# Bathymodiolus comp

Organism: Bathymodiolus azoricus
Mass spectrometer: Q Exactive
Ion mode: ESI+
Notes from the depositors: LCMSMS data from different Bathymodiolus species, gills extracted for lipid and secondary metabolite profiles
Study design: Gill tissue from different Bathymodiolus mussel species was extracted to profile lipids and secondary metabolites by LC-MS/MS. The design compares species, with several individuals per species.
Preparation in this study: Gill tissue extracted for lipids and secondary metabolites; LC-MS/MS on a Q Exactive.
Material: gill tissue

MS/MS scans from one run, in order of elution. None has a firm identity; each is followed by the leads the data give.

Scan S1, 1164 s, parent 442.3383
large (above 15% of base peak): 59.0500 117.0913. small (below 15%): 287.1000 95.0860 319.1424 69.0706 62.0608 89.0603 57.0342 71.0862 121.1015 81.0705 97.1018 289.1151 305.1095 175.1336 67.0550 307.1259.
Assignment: Tentatively PPG (7), CC(O)COC(C)COC(C)COC(C)COC(C)COC(C)COC(C)CO (C21H44O8, [M+NH4]+). Class: Organooxygen compounds. This scan alone may not settle the call.
Peaks:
175.1336 = C9H19O3+
121.1015 = C9H13+
117.0913 = C6H13O2+
97.1018 = C7H13+
95.0860 = C7H11+
89.0603 = C4H9O2+
81.0705 = C6H9+
71.0862 = C5H11+
69.0706 = C5H9+
67.0550 = C5H7+
59.0500 = C3H7O+
57.0342 = C3H5O+
Possible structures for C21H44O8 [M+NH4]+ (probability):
PPG (7), CC(O)COC(C)COC(C)COC(C)COC(C)COC(C)COC(C)CO 0.62
CC(O)COCC(C)OCC(C)OCC(C)OCC(C)OCC(C)OCC(C)O 0.05
other 0.33

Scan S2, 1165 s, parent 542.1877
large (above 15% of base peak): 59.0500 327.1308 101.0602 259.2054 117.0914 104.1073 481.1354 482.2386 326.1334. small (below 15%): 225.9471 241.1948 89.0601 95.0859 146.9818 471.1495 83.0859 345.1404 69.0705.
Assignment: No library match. No confident formula. Small ions: 117.0914 C6H13O2+, 104.1073 C5H14NO+, 101.0602 C5H9O2+, 95.0859 C7H11+, 89.0601 C4H9O2+, 83.0859 C6H11+, 69.0705 C5H9+.

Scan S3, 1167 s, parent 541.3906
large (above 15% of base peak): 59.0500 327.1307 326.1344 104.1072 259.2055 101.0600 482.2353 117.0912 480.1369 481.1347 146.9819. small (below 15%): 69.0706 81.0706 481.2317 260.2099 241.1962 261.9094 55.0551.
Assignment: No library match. No confident formula. Small ions: 117.0912 C6H13O2+, 104.1072 C5H14NO+, 101.0600 C5H9O2+, 81.0706 C6H9+, 69.0706 C5H9+.

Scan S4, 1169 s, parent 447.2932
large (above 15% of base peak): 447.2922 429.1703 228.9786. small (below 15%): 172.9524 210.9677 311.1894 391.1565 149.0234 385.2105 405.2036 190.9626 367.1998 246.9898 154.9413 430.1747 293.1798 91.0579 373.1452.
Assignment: Ion formula C21H44NaO8+; adduct and structure open. This ion alone may not settle the call.

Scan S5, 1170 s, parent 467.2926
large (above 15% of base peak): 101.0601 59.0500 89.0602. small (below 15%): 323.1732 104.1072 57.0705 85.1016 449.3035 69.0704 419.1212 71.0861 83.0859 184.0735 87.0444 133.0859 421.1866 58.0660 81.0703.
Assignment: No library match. No confident formula. Small ions: 104.1072 C5H14NO+, 101.0601 C5H9O2+, 89.0602 C4H9O2+, 85.1016 C6H13+, 69.0704 C5H9+, 57.0705 C4H9+.

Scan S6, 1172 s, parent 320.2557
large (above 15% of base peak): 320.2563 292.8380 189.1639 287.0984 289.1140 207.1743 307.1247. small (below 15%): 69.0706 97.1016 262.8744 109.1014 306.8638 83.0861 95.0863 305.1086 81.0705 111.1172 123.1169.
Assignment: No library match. No confident formula. Small ions: 123.1169 C9H15+, 111.1172 C8H15+, 109.1014 C8H13+, 97.1016 C7H13+, 95.0863 C7H11+, 83.0861 C6H11+, 81.0705 C6H9+, 69.0706 C5H9+.

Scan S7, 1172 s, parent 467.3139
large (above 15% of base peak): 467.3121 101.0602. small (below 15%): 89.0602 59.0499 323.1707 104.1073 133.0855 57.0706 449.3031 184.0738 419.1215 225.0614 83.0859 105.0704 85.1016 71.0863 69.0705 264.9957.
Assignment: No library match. No confident formula. Small ions: 104.1073 C5H14NO+, 101.0602 C5H9O2+, 89.0602 C4H9O2+, 57.0706 C4H9+.

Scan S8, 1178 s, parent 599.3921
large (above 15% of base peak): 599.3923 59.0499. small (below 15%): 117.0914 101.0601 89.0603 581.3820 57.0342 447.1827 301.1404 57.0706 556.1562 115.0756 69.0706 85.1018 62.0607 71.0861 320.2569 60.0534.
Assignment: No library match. No confident formula. Mass differences fit H2O to 581.3820. Small ions: 117.0914 C6H13O2+, 101.0601 C5H9O2+, 89.0603 C4H9O2+, 57.0342 C3H5O+.

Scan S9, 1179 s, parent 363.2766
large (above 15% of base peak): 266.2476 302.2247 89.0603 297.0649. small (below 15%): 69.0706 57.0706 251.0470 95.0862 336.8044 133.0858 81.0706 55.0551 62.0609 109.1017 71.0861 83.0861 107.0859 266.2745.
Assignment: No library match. No confident formula. Small ions: 109.1017 C8H13+, 95.0862 C7H11+, 89.0603 C4H9O2+, 81.0706 C6H9+, 71.0861 C5H11+, 69.0706 C5H9+, 57.0706 C4H9+.

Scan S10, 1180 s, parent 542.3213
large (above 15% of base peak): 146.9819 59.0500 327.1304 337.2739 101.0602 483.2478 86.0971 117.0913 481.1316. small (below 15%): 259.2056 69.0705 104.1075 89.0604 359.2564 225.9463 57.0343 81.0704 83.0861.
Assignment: Ion C26H50NNaO7P+, likely [M+Na]+ of C26H50NO7P; structure open. Class: Glycerophospholipids.
Peaks:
483.2478 = C23H41NaO7P+ (loss of C3H9N)
359.2564 = C21H36NaO3+
337.2739 = C21H37O3+
259.2056 = C18H27O+
146.9819 = C2H5NaO4P+
117.0913 = C6H13O2+
104.1075 = C5H14NO+
101.0602 = C5H9O2+
86.0971 = C5H12N+
83.0861 = C6H11+
81.0704 = C6H9+
69.0705 = C5H9+
59.0500 = C3H7O+
57.0343 = C3H5O+

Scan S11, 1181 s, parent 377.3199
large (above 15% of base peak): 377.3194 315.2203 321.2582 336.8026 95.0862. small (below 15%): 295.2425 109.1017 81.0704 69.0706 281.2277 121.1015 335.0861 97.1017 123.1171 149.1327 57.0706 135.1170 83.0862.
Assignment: Ion formula C28H41+; adduct and structure open. This ion alone may not settle the call.
Peaks:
377.3194 = C28H41+ precursor
321.2582 = C24H33+ (loss of C4H8)
295.2425 = C22H31+ (loss of C6H10)
281.2277 = C21H29+ (loss of C7H12)
149.1327 = C11H17+
135.1170 = C10H15+
123.1171 = C9H15+
121.1015 = C9H13+
109.1017 = C8H13+
97.1017 = C7H13+
95.0862 = C7H11+
83.0862 = C6H11+
81.0704 = C6H9+
69.0706 = C5H9+
57.0706 = C4H9+

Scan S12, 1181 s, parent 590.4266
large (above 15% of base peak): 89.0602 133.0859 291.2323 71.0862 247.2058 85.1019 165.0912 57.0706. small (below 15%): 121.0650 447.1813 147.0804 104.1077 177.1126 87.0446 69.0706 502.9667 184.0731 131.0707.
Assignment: Tentatively CCCCCCCCCc1ccc(OCCOCCOCCOCCOCCOCCOCCOCCO)cc1 or a related isomer (C31H56O9, [M+NH4]+). Class: Phenol ethers.
Peaks:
291.2323 = C19H31O2+
247.2058 = C17H27O+
165.0912 = C10H13O2+
147.0804 = C10H11O+
131.0707 = C6H11O3+
121.0650 = C8H9O+
87.0446 = C4H7O2+
85.1019 = C6H13+
71.0862 = C5H11+
69.0706 = C5H9+
57.0706 = C4H9+
Possible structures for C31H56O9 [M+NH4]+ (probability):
CCCCCCCCCc1ccc(OCCOCCOCCOCCOCCOCCOCCOCCO)cc1 0.42
CCCCCCC(C)(C)c1ccc(OCCOCCOCCOCCOCCOCCOCCOCCO)cc1 0.07
CCC(C)CCC(CC)c1ccc(OCCOCCOCCOCCOCCOCCOCCOCCO)cc1 0.03
other 0.48

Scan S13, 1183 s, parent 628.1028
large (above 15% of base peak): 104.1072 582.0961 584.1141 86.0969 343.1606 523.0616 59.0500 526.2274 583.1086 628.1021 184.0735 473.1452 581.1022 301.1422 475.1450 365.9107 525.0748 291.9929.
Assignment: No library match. No confident formula. Mass differences fit CO2 to 584.1141. Small ions: 104.1072 C5H14NO+, 86.0969 C5H12N+.

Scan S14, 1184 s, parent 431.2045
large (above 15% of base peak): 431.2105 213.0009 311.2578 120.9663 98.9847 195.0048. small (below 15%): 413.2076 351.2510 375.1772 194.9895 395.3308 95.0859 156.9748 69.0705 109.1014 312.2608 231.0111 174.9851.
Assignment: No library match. No confident formula. Small ions: 109.1014 C8H13+, 95.0859 C7H11+, 69.0705 C5H9+.

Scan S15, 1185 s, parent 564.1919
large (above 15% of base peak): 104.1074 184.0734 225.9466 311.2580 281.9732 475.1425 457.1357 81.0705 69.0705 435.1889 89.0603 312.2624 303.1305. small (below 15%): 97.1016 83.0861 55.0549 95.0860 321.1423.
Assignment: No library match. No confident formula. Small ions: 104.1074 C5H14NO+, 97.1016 C7H13+, 95.0860 C7H11+, 89.0603 C4H9O2+, 83.0861 C6H11+, 81.0705 C6H9+, 69.0705 C5H9+, 55.0549 C4H7+.

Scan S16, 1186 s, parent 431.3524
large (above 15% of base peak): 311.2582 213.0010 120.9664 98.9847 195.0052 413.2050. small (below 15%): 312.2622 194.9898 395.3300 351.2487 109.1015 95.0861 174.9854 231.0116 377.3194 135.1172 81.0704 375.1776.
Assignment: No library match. No confident formula. Small ions: 135.1172 C10H15+, 109.1015 C8H13+, 95.0861 C7H11+, 81.0704 C6H9+.

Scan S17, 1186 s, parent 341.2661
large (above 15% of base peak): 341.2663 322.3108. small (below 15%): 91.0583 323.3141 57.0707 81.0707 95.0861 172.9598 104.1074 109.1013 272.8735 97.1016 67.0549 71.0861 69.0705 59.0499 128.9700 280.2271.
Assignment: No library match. No confident formula. Small ions: 109.1013 C8H13+, 104.1074 C5H14NO+, 97.1016 C7H13+, 95.0861 C7H11+, 81.0707 C6H9+, 71.0861 C5H11+, 69.0705 C5H9+, 67.0549 C5H7+, 59.0499 C3H7O+.

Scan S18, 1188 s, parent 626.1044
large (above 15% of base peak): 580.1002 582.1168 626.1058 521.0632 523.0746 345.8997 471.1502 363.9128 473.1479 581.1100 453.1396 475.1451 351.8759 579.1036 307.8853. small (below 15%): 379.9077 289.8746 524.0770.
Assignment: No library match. No confident formula. Mass differences fit CO2 to 582.1168, CH2O2 to 580.1002.

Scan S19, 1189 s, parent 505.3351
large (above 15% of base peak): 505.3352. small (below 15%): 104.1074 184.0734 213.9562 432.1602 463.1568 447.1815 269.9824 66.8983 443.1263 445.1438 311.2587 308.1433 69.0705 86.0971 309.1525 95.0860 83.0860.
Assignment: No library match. No confident formula. Small ions: 104.1074 C5H14NO+, 95.0860 C7H11+, 86.0971 C5H12N+, 83.0860 C6H11+, 69.0705 C5H9+.

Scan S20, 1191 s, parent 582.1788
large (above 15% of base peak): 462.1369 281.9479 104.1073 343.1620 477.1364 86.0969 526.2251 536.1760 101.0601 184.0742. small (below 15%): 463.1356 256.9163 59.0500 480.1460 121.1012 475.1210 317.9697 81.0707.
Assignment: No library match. No confident formula. Mass differences fit CH2O2 to 536.1760. Small ions: 104.1073 C5H14NO+, 101.0601 C5H9O2+, 86.0969 C5H12N+.

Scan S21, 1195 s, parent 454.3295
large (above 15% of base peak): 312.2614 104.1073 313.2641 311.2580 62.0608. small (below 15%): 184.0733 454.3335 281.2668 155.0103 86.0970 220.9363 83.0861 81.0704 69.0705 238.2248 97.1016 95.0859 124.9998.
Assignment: Ion formula probably C22H49NO6P+. Class: Glycerophospholipids.
Peaks:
454.3335 = C22H49NO6P+ precursor
311.2580 = C19H35O3+
184.0733 = C5H15NO4P+
155.0103 = C3H8O5P+
104.1073 = C5H14NO+
86.0970 = C5H12N+
62.0608 = C2H8NO+

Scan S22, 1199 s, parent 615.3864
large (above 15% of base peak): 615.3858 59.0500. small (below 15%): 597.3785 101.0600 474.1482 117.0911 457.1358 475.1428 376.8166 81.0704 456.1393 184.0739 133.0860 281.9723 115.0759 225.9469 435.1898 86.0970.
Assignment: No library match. No confident formula. Mass differences fit H2O to 597.3785. Small ions: 133.0860 C6H13O3+, 117.0911 C6H13O2+, 115.0759 C6H11O2+, 101.0600 C5H9O2+, 86.0970 C5H12N+, 81.0704 C6H9+.

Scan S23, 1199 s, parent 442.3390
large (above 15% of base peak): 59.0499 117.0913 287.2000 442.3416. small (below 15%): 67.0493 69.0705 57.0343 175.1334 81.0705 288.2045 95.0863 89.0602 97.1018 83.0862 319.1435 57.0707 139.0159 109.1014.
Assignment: [M+NH4]+ of C21H44O8; probably PPG (7), CC(O)COC(C)COC(C)COC(C)COC(C)COC(C)COC(C)CO or a near isomer.
Peaks:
442.3416 = C21H48NO8+ precursor
175.1334 = C9H19O3+
117.0913 = C6H13O2+
109.1014 = C8H13+
97.1018 = C7H13+
95.0863 = C7H11+
89.0602 = C4H9O2+
83.0862 = C6H11+
81.0705 = C6H9+
69.0705 = C5H9+
59.0499 = C3H7O+
57.0707 = C4H9+
57.0343 = C3H5O+
Possible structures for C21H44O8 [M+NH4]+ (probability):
PPG (7), CC(O)COC(C)COC(C)COC(C)COC(C)COC(C)COC(C)CO 0.32
CC(O)COCC(C)OCC(C)OCC(C)OCC(C)OCC(C)OCC(C)O 0.06
other 0.62

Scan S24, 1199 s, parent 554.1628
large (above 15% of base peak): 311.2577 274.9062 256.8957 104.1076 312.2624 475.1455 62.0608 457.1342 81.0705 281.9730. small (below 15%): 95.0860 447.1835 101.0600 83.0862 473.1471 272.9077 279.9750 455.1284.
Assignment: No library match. No confident formula. Small ions: 104.1076 C5H14NO+, 101.0600 C5H9O2+, 95.0860 C7H11+, 83.0862 C6H11+, 81.0705 C6H9+.

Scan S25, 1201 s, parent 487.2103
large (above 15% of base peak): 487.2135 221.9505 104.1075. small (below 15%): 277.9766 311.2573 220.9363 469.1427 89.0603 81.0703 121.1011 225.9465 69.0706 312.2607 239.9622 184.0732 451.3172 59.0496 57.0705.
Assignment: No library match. No confident formula. Small ions: 121.1011 C9H13+, 104.1075 C5H14NO+, 89.0603 C4H9O2+, 81.0703 C6H9+, 69.0706 C5H9+, 59.0496 C3H7O+, 57.0705 C4H9+.
